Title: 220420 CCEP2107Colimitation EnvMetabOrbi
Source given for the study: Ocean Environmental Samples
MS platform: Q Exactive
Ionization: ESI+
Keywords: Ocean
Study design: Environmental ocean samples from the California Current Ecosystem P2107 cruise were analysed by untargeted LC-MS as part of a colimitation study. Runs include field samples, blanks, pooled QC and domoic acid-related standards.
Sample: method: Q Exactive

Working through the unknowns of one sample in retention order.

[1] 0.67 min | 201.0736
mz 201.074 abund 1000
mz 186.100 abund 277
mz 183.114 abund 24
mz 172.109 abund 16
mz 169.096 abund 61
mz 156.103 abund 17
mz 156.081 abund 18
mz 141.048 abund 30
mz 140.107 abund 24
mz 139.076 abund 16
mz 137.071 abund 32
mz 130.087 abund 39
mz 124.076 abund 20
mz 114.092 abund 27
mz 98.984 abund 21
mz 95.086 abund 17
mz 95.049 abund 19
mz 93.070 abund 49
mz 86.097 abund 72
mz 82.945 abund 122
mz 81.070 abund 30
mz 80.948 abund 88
By mass alone: 137.071 C7H9N2O+, 124.076 C7H10NO+.

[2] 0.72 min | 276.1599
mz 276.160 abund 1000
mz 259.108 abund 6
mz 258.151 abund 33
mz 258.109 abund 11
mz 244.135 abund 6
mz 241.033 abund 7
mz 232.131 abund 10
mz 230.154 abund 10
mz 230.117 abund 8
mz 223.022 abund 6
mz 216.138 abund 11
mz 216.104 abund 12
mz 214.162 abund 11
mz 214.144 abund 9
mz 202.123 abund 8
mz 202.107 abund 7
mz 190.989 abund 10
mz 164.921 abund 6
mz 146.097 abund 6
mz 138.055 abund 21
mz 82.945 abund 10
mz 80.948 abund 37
The ion is C16H22NO3+. This scan alone may not settle the call.

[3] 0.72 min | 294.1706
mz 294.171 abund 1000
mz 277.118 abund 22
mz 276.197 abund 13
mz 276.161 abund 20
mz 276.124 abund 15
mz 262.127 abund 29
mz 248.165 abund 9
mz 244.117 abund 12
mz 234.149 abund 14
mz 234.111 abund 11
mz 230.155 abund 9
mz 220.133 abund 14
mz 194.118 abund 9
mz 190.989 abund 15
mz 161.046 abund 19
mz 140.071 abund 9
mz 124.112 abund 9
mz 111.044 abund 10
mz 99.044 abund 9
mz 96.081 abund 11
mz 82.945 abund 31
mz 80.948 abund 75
The ion is C16H24NO4+. This scan alone may not settle the call.

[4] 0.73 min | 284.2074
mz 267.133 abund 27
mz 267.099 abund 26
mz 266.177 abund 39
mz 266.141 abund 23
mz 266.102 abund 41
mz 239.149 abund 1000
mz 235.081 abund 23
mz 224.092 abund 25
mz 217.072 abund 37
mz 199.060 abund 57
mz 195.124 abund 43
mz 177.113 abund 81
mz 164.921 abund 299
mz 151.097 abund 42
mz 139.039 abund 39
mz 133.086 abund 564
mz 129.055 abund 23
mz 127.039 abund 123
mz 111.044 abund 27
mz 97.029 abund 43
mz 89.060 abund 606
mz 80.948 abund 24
Likely formula C12H26O6 ([M+NH4]+, ion C12H30NO6+). Class: Organooxygen compounds.
Ranked candidates for C12H26O6 [M+NH4]+: 0.16 3,6,9,12,15-Pentaoxaheptadecan-1-ol, CCOCCOCCOCCOCCOCCO; 0.84 none of these
Peaks: 239.149: C10H23O6+ (loss of C2H7N); 195.124: C8H19O5+ (loss of C4H11NO); 151.097: C6H15O4+; 133.086: C6H13O3+; 127.039: C6H7O3+; 97.029: C5H5O2+; 89.060: C4H9O2+

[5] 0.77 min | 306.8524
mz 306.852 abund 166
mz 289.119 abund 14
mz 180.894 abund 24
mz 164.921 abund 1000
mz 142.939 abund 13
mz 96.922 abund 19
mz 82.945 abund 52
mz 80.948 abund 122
Likely inorganic or metal-containing ion.

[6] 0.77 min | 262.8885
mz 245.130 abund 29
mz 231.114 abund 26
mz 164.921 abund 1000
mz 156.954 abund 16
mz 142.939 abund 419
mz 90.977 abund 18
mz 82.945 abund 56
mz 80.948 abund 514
Likely inorganic or metal-containing ion.

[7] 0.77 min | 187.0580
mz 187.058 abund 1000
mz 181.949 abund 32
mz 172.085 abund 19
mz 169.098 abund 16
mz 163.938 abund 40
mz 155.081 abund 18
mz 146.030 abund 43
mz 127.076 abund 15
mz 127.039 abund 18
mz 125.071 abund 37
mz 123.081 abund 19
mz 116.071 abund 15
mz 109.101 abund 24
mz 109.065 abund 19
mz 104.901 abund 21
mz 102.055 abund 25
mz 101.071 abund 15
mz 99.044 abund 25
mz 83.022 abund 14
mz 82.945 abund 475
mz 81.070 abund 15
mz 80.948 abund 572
Ion formula probably C6H12NaO5+.

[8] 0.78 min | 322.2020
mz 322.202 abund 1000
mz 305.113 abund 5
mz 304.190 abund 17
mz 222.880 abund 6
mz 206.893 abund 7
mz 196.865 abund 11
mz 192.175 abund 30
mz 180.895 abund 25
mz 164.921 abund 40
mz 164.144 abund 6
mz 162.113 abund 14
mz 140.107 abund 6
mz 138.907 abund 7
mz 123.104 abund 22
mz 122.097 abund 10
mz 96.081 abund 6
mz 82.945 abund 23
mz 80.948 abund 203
Ion formula probably C18H28NO4+. This scan alone may not settle the call.

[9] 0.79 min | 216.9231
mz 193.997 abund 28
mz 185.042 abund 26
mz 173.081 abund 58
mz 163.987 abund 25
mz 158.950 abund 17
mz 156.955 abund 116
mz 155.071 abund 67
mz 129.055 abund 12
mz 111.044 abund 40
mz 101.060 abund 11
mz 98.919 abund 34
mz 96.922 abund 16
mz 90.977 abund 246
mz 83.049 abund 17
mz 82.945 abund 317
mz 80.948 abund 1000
Probably not a sample metabolite as such: salt cluster ion, C2O2ClF3Na3+.

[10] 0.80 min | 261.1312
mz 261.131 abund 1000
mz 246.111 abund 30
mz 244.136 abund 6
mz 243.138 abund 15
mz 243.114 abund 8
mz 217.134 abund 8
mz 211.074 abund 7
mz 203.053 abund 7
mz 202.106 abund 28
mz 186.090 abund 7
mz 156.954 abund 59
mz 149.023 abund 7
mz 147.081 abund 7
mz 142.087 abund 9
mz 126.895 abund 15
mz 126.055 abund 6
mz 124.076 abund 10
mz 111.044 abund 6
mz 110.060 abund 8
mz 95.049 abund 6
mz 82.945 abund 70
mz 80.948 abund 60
The ion is C10H22NaO6+. Another ion of the same compound would help confirm this.

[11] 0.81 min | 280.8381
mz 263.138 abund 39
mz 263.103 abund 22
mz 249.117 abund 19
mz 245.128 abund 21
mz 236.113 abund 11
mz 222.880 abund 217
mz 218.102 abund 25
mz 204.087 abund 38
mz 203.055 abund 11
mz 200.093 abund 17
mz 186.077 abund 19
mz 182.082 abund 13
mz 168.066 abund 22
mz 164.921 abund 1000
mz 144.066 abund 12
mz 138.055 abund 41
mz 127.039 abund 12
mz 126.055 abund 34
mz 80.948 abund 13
Likely inorganic or metal-containing ion. This scan alone may not settle the call.

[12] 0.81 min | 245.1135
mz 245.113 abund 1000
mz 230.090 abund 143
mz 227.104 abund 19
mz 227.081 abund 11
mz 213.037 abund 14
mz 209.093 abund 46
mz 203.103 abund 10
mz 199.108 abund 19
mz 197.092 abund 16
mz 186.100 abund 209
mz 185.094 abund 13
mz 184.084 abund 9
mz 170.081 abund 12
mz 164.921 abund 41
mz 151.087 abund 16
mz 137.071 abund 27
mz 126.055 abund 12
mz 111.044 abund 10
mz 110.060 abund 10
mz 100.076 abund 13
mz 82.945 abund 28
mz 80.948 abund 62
[M+H]+ of C10H16N2O5, probably Palythine, COC1=C(NCC(=O)O)CC(O)(CO)CC1=N. Class: Carboxylic acids and derivatives.
Ranked candidates for C10H16N2O5 [M+H]+: 0.75 Palythine, COC1=C(NCC(=O)O)CC(O)(CO)CC1=N; 0.25 none of these
Peaks: 245.113: C10H17N2O5+ precursor; 230.090: C9H14N2O5+•; 227.104: C10H15N2O4+ (loss of H2O); 209.093: C10H13N2O3+ (loss of 2 H2O); 203.103: C8H15N2O4+ (loss of C2H2O); 199.108: C9H15N2O3+ (loss of CH2O2); 197.092: C9H13N2O3+ (loss of CH4O2); 170.081: C8H12NO3+ from *C1=C(OC)C(=N)CC(O)(CO)C1; 151.087: C8H11N2O+ (loss of C2H6O4); 137.071: C7H9N2O+; 126.055: C6H8NO2+; 111.044: C6H7O2+; 110.060: C6H8NO+; 100.076: C5H10NO+

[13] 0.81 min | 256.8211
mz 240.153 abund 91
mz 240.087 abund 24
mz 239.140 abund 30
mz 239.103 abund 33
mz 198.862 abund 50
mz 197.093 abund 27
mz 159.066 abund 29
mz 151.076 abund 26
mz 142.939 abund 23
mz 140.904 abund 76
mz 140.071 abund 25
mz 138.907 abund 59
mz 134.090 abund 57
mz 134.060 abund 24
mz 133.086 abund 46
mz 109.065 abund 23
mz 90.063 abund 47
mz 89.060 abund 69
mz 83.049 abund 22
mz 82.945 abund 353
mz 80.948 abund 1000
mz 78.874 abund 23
Likely inorganic or metal-containing ion.

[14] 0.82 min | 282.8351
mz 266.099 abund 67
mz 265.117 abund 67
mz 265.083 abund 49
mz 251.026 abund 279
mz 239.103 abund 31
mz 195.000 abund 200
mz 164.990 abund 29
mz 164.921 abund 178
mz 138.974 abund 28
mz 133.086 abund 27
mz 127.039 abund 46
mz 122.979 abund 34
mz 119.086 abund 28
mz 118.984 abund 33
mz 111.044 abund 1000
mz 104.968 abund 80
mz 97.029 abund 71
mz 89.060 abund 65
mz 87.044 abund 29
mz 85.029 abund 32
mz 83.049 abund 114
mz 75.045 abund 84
Likely inorganic or metal-containing ion. This scan alone may not settle the call.

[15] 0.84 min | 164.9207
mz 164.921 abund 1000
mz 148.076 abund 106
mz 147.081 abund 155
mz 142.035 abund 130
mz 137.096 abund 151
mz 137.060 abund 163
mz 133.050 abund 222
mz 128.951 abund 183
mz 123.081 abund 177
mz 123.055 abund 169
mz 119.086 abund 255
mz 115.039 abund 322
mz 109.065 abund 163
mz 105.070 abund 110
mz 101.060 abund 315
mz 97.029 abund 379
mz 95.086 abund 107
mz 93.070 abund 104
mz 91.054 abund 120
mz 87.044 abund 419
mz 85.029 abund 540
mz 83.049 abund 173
No confident match or formula.

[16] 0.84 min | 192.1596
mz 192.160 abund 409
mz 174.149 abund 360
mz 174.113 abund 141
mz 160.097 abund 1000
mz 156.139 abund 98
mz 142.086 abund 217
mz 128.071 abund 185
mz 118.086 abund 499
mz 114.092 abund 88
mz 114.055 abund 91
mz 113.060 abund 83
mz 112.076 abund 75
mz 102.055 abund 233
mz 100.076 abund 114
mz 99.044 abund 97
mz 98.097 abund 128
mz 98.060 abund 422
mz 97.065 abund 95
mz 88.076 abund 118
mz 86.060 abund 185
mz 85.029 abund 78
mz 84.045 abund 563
Likely formula C9H21NO3 ([M+H]+, ion C9H22NO3+).
Peaks: 192.160: C9H22NO3+ precursor; 174.149: C9H20NO2+ (loss of H2O); 156.139: C9H18NO+ (loss of 2 H2O); 118.086: C5H12NO2+ (loss of C4H10O); 114.092: C6H12NO+ (loss of C3H10O2); 112.076: C6H10NO+ (loss of C3H12O2); 102.055: C4H8NO2+ (loss of C5H14O); 100.076: C5H10NO+ (loss of C4H12O2); 99.044: C5H7O2+ (loss of C4H15NO); 98.097: C6H12N+ (loss of C3H10O3); 98.060: C5H8NO+ (loss of C4H14O2); 97.065: C6H9O+ (loss of C3H13NO2); 88.076: C4H10NO+; 86.060: C4H8NO+; 85.029: C4H5O2+; 84.045: C4H6NO+

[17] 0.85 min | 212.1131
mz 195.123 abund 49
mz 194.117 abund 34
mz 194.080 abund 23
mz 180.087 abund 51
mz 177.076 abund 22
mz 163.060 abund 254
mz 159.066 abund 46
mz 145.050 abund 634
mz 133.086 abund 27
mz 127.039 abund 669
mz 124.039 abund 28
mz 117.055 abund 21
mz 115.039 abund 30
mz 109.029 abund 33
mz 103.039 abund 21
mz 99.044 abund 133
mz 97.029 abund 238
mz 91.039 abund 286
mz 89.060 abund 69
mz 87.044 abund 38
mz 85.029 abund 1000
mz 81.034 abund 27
Tentatively Methyl beta-galactoside, COC1OC(CO)C(O)C(O)C1O or a related isomer (C7H14O6, [M+NH4]+). Class: Organooxygen compounds.
Ranked candidates for C7H14O6 [M+NH4]+: 0.51 Methyl beta-galactoside, COC1OC(CO)C(O)C(O)C1O; 0.11 1-(5-hydroxy-4-methoxy-1,3-dioxan-2-yl)ethane-1,2-diol, COC1OC(C(O)CO)OCC1O; 0.38 none of these
Peaks: 180.087: C6H14NO5+ (loss of CH4O); 163.060: C6H11O5+ (loss of CH7NO); 159.066: C7H11O4+ (loss of 2 H2O + NH3); 145.050: C6H9O4+ (loss of CH9NO2); 127.039: C6H7O3+ (loss of CH11NO3); 99.044: C5H7O2+; 97.029: C5H5O2+; 91.039: C3H7O3+; 89.060: C4H9O2+; 85.029: C4H5O2+

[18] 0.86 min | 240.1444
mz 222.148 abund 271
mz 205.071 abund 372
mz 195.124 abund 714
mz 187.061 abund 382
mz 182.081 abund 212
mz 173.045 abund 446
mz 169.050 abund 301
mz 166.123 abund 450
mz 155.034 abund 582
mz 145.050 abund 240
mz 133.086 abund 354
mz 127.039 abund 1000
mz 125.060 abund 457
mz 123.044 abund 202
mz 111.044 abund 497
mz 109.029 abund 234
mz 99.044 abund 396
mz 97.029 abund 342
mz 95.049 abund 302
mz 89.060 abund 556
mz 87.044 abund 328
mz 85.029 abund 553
Ion formula probably C9H22NO6+. This spectrum alone may not be enough to confirm it.
Peaks: 195.124: C8H19O5+ (loss of CH3NO); 145.050: C6H9O4+ (loss of C3H13NO2); 133.086: C6H13O3+; 127.039: C6H7O3+; 125.060: C7H9O2+; 123.044: C7H7O2+; 111.044: C6H7O2+; 109.029: C6H5O2+; 99.044: C5H7O2+; 97.029: C5H5O2+; 95.049: C6H7O+; 89.060: C4H9O2+; 87.044: C4H7O2+; 85.029: C4H5O2+

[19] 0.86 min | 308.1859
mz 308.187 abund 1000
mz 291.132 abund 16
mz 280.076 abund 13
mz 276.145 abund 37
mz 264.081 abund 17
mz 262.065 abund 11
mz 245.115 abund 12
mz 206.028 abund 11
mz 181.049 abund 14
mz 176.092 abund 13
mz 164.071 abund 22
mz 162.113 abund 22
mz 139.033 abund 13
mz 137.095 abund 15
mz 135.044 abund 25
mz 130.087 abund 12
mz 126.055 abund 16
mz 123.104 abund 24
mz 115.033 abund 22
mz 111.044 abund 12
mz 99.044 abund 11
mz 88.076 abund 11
Ion formula probably C17H26NO4+. This scan alone may not settle the call.
Peaks: 308.187: C17H26NO4+ precursor; 181.049: C9H9O4+; 176.092: C7H14NO4+; 164.071: C9H10NO2+; 162.113: C7H16NO3+; 135.044: C8H7O2+; 130.087: C6H12NO2+; 126.055: C6H8NO2+; 111.044: C6H7O2+; 99.044: C5H7O2+; 88.076: C4H10NO+

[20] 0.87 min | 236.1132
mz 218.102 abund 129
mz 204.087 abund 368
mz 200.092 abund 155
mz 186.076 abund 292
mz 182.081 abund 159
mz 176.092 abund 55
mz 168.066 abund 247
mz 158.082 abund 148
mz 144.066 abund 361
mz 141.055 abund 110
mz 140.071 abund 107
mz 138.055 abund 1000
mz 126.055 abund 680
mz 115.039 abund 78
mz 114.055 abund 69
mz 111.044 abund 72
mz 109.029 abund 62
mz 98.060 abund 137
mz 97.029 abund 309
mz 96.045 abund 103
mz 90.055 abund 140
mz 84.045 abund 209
Likely Methyl 2-acetamido-2-deoxy-glucopyranoside, COC1OC(CO)C(O)C(O)C1NC(C)=O or a close isomer (C9H17NO6, [M+H]+). Class: Organooxygen compounds.
Peaks: 218.102: C9H16NO5+ (loss of H2O); 204.087: C8H14NO5+ (loss of CH4O); 200.092: C9H14NO4+ (loss of 2 H2O); 186.076: C8H12NO4+ (loss of CH6O2); 182.081: C9H12NO3+ (loss of 3 H2O); 176.092: C7H14NO4+ (loss of C2H4O2); 168.066: C8H10NO3+ (loss of CH8O3); 158.082: C7H12NO3+ (loss of C2H6O3); 144.066: C6H10NO3+ (loss of C3H8O3); 141.055: C7H9O3+ (loss of C2H9NO3); 140.071: C7H10NO2+ (loss of C2H8O4); 138.055: C7H8NO2+ (loss of C2H10O4); 126.055: C6H8NO2+; 115.039: C5H7O3+; 114.055: C5H8NO2+; 111.044: C6H7O2+; 109.029: C6H5O2+; 98.060: C5H8NO+; 97.029: C5H5O2+; 96.045: C5H6NO+; 90.055: C3H8NO2+; 84.045: C4H6NO+

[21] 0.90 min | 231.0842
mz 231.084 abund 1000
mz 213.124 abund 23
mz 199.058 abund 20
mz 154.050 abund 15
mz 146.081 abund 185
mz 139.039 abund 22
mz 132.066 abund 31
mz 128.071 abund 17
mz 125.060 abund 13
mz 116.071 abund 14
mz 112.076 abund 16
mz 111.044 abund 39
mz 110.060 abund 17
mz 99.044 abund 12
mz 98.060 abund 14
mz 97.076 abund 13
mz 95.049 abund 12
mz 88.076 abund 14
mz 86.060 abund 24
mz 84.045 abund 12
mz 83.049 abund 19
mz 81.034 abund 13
Likely formula C8H16O6 ([M+Na]+, ion C8H16NaO6+).

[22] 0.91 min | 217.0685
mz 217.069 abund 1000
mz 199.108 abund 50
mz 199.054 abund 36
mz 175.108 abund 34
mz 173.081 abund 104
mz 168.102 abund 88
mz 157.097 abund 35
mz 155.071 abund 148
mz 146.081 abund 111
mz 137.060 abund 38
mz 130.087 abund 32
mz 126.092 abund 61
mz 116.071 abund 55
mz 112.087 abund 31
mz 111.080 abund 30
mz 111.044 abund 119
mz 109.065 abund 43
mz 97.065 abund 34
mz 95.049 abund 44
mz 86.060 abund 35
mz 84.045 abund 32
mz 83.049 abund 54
By mass alone: 86.060 C4H8NO+, 84.045 C4H6NO+. Commonly read as 84.045 (glutamate or glutamine fragment), though other structures fit.
